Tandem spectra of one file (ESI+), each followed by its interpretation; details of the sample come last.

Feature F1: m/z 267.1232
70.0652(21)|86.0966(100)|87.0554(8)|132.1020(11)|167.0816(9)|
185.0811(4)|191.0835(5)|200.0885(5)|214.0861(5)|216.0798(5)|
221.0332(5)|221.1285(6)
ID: Fragments with one fitting formula: 132.1020 C6H14NO2+, 87.0554 C3H7N2O+, 86.0966 C5H12N+, 70.0652 C4H8N+. Often a marker: 86.0966 (leucine or isoleucine immonium), 70.0652 (proline immonium); isomers are possible. CE 20.

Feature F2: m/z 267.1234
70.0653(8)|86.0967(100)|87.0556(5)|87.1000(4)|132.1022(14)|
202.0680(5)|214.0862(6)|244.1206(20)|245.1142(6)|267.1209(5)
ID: Fragments with one fitting formula: 132.1022 C6H14NO2+, 86.0967 C5H12N+, 70.0653 C4H8N+. Often a marker: 86.0967 (leucine or isoleucine immonium); isomers are possible. CE 15.

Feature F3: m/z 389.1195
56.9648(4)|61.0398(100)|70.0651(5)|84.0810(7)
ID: Formula candidates: C15H21N2O10+ 0.77. The first would be C15H20N2O10 as [M+H]+. If C15H21N2O10+: main product ions: 84.0810 C5H10N+, 70.0651 C4H8N+. CE 60.

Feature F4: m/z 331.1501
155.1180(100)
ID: Ion C14H23N2O7+, likely [M+H]+ of C14H22N2O7; structure open. A better scan would help confirm this. CE 50.
Peak formulas, by exact mass: 155.1180: C8H15N2O+

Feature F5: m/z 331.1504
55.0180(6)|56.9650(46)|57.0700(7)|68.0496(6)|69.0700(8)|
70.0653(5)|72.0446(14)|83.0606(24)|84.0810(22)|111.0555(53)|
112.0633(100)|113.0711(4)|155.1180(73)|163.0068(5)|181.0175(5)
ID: Ion C14H23N2O7+, likely [M+H]+ of C14H22N2O7; structure open. CE 80.
Peak formulas, by exact mass: 55.0180: C3H3O+ | 57.0700: C4H9+ | 68.0496: C4H6N+ | 69.0700: C5H9+ | 70.0653: C4H8N+ | 72.0446: C3H6NO+ | 83.0606: C4H7N2+ | 84.0810: C5H10N+ | 111.0555: C5H7N2O+ | 113.0711: C5H9N2O+ | 155.1180: C8H15N2O+

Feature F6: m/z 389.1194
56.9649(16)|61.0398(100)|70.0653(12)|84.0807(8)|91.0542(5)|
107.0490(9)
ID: Formula candidates: C15H21N2O10+ 0.75. The first would be C15H20N2O10 as [M+H]+. If C15H21N2O10+: assigned ions: 107.0490 C7H7O+, 91.0542 C7H7+, 84.0807 C5H10N+, 70.0653 C4H8N+. CE 80.

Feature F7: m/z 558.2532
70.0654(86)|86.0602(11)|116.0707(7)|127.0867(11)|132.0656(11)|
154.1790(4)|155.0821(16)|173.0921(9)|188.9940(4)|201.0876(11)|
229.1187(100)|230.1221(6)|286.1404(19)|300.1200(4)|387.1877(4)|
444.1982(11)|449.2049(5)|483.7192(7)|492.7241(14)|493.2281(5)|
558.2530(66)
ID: Best ion formula, uncertain: C22H36N7O10+. CE 25.
Peak formulas, by exact mass: 70.0654: C4H8N+ | 86.0602: C4H8NO+ | 116.0707: C5H10NO2+ | 127.0867: C6H11N2O+ | 132.0656: C5H10NO3+ | 155.0821: C7H11N2O2+ | 173.0921: C7H13N2O3+ | 201.0876: C8H13N2O4+ | 229.1187: C10H17N2O4+ | 286.1404: C12H20N3O5+ | 387.1877: C16H27N4O7+ | 444.1982: C19H30N3O9+ | 449.2049: C21H29N4O7+ | 558.2530: C22H36N7O10+ precursor

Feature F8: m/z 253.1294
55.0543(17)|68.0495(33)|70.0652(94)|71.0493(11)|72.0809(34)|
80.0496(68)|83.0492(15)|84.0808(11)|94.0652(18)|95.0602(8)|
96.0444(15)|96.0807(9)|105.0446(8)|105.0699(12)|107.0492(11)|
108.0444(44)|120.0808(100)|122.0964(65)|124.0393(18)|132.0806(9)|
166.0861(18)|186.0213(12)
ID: Best ion formula, uncertain: C11H17N4O3+. A better scan would help confirm this. CE 50.
Peak formulas, by exact mass: 55.0543: C4H7+ | 68.0495: C4H6N+ | 70.0652: C4H8N+ | 71.0493: C4H7O+ | 72.0809: C4H10N+ | 80.0496: C5H6N+ | 83.0492: C5H7O+ | 84.0808: C5H10N+ | 94.0652: C6H8N+ | 95.0602: C5H7N2+ | 96.0444: C5H6NO+ | 96.0807: C6H10N+ | 105.0446: C6H5N2+ | 105.0699: C8H9+ | 107.0492: C7H7O+ | 108.0444: C6H6NO+ | 120.0808: C8H10N+ | 122.0964: C8H12N+ | 124.0393: C6H6NO2+ | 132.0806: C9H10N+ | 166.0861: C9H12NO2+

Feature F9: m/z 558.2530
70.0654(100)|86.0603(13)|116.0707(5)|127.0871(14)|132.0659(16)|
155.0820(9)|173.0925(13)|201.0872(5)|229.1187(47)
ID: Best ion formula, uncertain: C22H36N7O10+. Class: Polypeptides. CE 40.
Peak formulas, by exact mass: 70.0654: C4H8N+ | 86.0603: C4H8NO+ | 116.0707: C5H10NO2+ | 127.0871: C6H11N2O+ | 132.0659: C5H10NO3+ | 155.0820: C7H11N2O2+ | 173.0925: C7H13N2O3+ | 201.0872: C8H13N2O4+ | 229.1187: C10H17N2O4+

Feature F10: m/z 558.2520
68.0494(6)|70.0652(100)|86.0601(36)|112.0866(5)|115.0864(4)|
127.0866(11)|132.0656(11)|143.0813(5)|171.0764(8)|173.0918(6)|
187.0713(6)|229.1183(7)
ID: Best ion formula, uncertain: C22H36N7O10+. CE 60.
Peak formulas, by exact mass: 68.0494: C4H6N+ | 70.0652: C4H8N+ | 86.0601: C4H8NO+ | 112.0866: C5H10N3+ | 115.0864: C5H11N2O+ | 127.0866: C6H11N2O+ | 132.0656: C5H10NO3+ | 143.0813: C6H11N2O2+ | 171.0764: C7H11N2O3+ | 173.0918: C7H13N2O3+ | 187.0713: C7H11N2O4+ | 229.1183: C10H17N2O4+

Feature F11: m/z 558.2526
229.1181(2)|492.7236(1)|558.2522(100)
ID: Ion C22H36N7O10+, likely [M+H]+ of C22H35N7O10; structure open. Class: Polypeptides. A better scan would help confirm this. CE 10.
Peak formulas, by exact mass: 229.1181: C10H17N2O4+ | 558.2522: C22H36N7O10+ precursor

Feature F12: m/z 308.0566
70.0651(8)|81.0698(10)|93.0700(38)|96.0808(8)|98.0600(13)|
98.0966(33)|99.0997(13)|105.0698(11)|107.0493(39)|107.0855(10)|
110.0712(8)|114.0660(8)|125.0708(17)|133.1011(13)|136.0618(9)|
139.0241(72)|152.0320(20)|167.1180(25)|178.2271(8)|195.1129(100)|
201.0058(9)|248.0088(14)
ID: Ion C12H15NNaO5S+, likely [M+Na]+ of C12H15NO5S; structure open. Class: Carboxylic acids and derivatives. CE 40.
Peak formulas, by exact mass: 70.0651: C4H8N+ | 81.0698: C6H9+ | 93.0700: C7H9+ | 96.0808: C6H10N+ | 98.0600: C5H8NO+ | 98.0966: C6H12N+ | 105.0698: C8H9+ | 107.0493: C7H7O+ | 107.0855: C8H11+ | 133.1011: C10H13+ | 152.0320: C5H7NNaO3+

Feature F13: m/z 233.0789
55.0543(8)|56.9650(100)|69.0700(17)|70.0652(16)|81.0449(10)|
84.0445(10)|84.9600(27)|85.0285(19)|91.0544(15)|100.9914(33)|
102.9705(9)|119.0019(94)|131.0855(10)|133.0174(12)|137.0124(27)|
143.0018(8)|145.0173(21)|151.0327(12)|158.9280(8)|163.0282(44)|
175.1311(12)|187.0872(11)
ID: Fragments with one fitting formula: 131.0855 C10H11+, 91.0544 C7H7+, 85.0285 C4H5O2+, 84.0445 C4H6NO+, 81.0449 C4H5N2+, 70.0652 C4H8N+, 69.0700 C5H9+, 55.0543 C4H7+. Often a marker: 91.0544 (benzyl or tropylium), 70.0652 (proline immonium); isomers are possible. CE 40.

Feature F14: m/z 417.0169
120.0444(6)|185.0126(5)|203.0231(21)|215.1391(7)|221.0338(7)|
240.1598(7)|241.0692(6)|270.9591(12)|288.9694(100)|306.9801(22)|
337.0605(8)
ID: Formula candidates: C13H13N4O8S2+ 0.20. Precursor loses C6H10O4 to 270.9591. CE 30.

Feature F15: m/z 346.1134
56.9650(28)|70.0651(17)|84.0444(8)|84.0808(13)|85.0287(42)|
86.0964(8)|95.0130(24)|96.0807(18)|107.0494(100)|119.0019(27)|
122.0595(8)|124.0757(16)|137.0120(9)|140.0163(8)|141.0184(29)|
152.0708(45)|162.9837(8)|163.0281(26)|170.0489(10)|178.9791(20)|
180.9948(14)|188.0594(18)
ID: Ion C14H20NO9+, likely [M+H]+ of C14H19NO9; structure open. CE 50.
Peak formulas, by exact mass: 70.0651: C4H8N+ | 84.0444: C4H6NO+ | 84.0808: C5H10N+ | 85.0287: C4H5O2+ | 86.0964: C5H12N+ | 95.0130: C5H3O2+ | 96.0807: C6H10N+ | 107.0494: C7H7O+ | 122.0595: C7H8NO+ | 124.0757: C7H10NO+ | 141.0184: C6H5O4+ | 152.0708: C8H10NO2+

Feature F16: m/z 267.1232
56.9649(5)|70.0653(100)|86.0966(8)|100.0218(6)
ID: Fragments with one fitting formula: 86.0966 C5H12N+, 70.0653 C4H8N+. Often a marker: 70.0653 (proline immonium); isomers are possible. CE 80.

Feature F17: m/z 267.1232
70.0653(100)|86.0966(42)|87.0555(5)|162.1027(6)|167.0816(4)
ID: Fragments with one fitting formula: 162.1027 C9H12N3+, 86.0966 C5H12N+, 70.0653 C4H8N+. Often a marker: 86.0966 (leucine or isoleucine immonium), 70.0653 (proline immonium); isomers are possible. CE 50.

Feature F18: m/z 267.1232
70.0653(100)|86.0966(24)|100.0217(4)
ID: Fragments with one fitting formula: 86.0966 C5H12N+, 70.0653 C4H8N+. Often a marker: 86.0966 (leucine or isoleucine immonium), 70.0653 (proline immonium); isomers are possible. CE 60.

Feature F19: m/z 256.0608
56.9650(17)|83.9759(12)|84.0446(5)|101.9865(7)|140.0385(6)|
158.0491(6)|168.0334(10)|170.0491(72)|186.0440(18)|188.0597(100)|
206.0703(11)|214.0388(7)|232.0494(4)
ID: Best ion formula, uncertain: C9H15NNaO4S+. Another ion of the same compound would help confirm this. Much of the strong signal is not assigned to this ion. CE 40.

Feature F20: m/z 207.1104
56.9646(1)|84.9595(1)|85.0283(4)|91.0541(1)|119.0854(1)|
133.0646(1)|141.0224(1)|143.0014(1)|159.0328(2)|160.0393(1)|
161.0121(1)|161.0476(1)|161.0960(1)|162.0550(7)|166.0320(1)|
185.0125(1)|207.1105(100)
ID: Fragments with one fitting formula: 85.0283 C4H5O2+. CE 25.

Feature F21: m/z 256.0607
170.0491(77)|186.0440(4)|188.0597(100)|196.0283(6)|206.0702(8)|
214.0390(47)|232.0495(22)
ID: Best ion formula, uncertain: C9H15NNaO4S+. Another ion of the same compound would help confirm this. Much of the strong signal is not assigned to this ion. CE 30.

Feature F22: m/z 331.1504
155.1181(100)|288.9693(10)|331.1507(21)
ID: Ion C14H23N2O7+, likely [M+H]+ of C14H22N2O7; structure open. A better scan would help confirm this. CE 20.
Peak formulas, by exact mass: 155.1181: C8H15N2O+ | 331.1507: C14H23N2O7+ precursor

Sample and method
Organism listed for the study: Homo sapiens
Data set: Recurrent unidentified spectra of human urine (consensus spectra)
